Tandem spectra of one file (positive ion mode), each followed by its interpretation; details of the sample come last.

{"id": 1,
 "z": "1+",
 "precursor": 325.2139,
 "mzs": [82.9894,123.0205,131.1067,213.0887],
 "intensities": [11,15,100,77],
 "assignment": ["H4O3P+","C3H8O3P+","C7H15O2+","C7H18O5P+"]}
Annotation: Tentative composition C15H34O5P+. Estimated probability 0.78. tR 10.1 min.

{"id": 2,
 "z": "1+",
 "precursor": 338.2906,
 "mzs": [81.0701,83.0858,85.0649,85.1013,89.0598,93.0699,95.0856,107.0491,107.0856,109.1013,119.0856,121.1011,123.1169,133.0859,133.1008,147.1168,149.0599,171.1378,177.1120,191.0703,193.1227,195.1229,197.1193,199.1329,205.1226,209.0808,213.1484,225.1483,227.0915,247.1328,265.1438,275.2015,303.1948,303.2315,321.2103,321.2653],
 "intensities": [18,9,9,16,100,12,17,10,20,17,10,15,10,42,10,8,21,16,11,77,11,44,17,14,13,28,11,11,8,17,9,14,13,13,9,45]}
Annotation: Losses from the precursor: NH3 to 321.2653. Low-mass fragments fit 133.1008 C10H13+, 133.0859 C6H13O3+, 123.1169 C9H15+, 121.1011 C9H13+, 119.0856 C9H11+, 109.1013 C8H13+, 107.0856 C8H11+, 107.0491 C7H7O+, 95.0856 C7H11+, 93.0699 C7H9+, 89.0598 C4H9O2+, 85.1013 C6H13+, 85.0649 C5H9O+, 83.0858 C6H11+, 81.0701 C6H9+. Often a marker: 133.0859 (polyethylene glycol unit), 89.0598 (polyethylene glycol unit); isomers are possible. tR 10.1 min.

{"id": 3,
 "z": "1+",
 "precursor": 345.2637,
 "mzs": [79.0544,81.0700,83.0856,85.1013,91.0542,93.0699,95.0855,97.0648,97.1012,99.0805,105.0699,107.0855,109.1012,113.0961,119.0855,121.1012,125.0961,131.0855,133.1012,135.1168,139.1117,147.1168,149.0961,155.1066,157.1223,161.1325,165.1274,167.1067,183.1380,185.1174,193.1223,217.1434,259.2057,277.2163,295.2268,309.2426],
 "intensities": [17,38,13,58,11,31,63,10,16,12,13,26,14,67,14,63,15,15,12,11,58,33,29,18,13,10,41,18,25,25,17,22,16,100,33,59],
 "assignment": ["C6H7+","C6H9+","C6H11+","C6H13+","C7H7+","C7H9+","C7H11+","C6H9O+","C7H13+","C6H11O+","C8H9+","C8H11+","C8H13+","C7H13O+","C9H11+","C9H13+","C8H13O+","C10H11+","C10H13+","C10H15+","C9H15O+","C11H15+","C10H13O+","C9H15O2+","C9H17O2+","C12H17+","C11H17O+","C10H15O2+","C11H19O2+","C10H17O3+","","C11H21O4+","C18H27O+ loss of CH10O4","C18H29O2+ loss of CH8O3","C18H31O3+ loss of CH6O2","C19H33O3+ loss of 2 H2O"]}
Annotation: A weak lead: FA 18:1;O3 methyl ester, C19H36O5, [M+H]+. Estimated probability 0.54. tR 10.1 min.

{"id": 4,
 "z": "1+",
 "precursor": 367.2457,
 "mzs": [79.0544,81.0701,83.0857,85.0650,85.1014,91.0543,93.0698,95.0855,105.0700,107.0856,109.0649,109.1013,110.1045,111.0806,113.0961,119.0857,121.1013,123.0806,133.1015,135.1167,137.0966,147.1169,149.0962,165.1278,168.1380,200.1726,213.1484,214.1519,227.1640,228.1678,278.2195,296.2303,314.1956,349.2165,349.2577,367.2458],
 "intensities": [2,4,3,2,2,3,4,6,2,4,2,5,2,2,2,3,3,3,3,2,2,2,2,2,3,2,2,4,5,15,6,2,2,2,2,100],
 "assignment": ["C6H7+","C6H9+","C6H11+","C5H9O+","C6H13+","C7H7+","C7H9+","C7H11+","C8H9+","C8H11+","C7H9O+","C8H13+","","C7H11O+","C7H13O+","C9H11+","C9H13+","C8H11O+","C10H13+","C10H15+","C9H13O+","C11H15+","C10H13O+","C11H17O+","","","C12H21O3+","","C13H23O3+","","","","","","","C19H36NaO5+ precursor"]}
Annotation: Tentative composition C19H36NaO5+. Estimated probability 0.75. tR 10.2 min.

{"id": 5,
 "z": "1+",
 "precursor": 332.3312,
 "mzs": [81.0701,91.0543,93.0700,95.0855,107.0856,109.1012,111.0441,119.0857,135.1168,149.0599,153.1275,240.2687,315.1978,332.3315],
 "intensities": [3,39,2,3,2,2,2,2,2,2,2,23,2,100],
 "assignment": ["C6H9+","C7H7+","C7H9+","C7H11+","C8H11+","C8H13+","","C9H11+","C10H15+","","","C16H34N+ loss of C7H8","","C23H42N+ precursor"]}
Annotation: [M]+ of C23H42N; probably Benzyl-dimethyl-tetradecylammonium, CCCCCCCCCCCCCC[N+](C)(C)Cc1ccccc1 or a near isomer. Class: Benzene and substituted derivatives. Estimated probability 0.90. tR 10.2 min.
Possible structures for C23H42N [M]+ (probability): Benzyl-dimethyl-tetradecylammonium, CCCCCCCCCCCCCC[N+](C)(C)Cc1ccccc1 (90%); other (10%)

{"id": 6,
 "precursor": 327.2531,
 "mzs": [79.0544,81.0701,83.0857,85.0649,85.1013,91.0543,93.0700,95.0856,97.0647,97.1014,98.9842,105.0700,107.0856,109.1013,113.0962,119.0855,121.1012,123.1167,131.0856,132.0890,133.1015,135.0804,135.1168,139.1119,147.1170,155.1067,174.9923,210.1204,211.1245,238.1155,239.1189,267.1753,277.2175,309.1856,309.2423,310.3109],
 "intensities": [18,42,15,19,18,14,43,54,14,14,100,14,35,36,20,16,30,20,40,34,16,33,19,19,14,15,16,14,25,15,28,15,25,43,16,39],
 "assignment": ["C6H7+","C6H9+","C6H11+","C5H9O+","C6H13+","C7H7+","C7H9+","C7H11+","C6H9O+","C7H13+","","C8H9+","C8H11+","C8H13+","C7H13O+","C9H11+","C9H13+","C9H15+","C10H11+","","C10H13+","C9H11O+","C10H15+","C9H15O+","C11H15+","C9H15O2+","","","","","","","","","C19H33O3+ loss of H2O",""]}
Annotation: Ion formula C19H35O4+; adduct and structure open. Estimated probability 0.95. tR 10.2 min.

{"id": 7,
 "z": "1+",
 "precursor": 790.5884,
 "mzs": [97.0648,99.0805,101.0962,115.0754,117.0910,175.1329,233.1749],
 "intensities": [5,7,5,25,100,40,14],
 "assignment": ["C6H9O+","C6H11O+","C6H13O+","C6H11O2+","C6H13O2+","C9H19O3+","C12H25O4+"]}
Annotation: [M+NH4]+ of C39H80O14, probably CC(O)COC(C)COC(C)COC(C)COC(C)COC(C)COC(C)COC(C)COC(C)COC(C)COC(C)COC(C)COC(C)CO. Class: Organooxygen compounds. Estimated probability 0.76. tR 10.2 min.
Possible structures for C39H80O14 [M+NH4]+ (probability): CC(O)COC(C)COC(C)COC(C)COC(C)COC(C)COC(C)COC(C)COC(C)COC(C)COC(C)COC(C)COC(C)CO (76%); other (24%)

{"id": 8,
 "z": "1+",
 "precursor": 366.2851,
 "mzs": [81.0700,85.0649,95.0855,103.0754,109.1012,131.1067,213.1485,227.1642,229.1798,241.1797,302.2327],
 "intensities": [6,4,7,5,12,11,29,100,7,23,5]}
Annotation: Tentative composition C18H40NO6+. This ion alone may not settle the call. Much of the strong signal is not assigned to this ion. tR 10.2 min.

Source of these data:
Source given for the study: environmental samples
Mass spectrometer: Q Exactive
Study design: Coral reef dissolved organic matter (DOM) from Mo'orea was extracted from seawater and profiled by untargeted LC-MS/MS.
Material: seawater DOM (PPL extract)
Setting: coral reef, Mo'orea
Method: Q Exactive LC-MS/MS, PPL extract
Data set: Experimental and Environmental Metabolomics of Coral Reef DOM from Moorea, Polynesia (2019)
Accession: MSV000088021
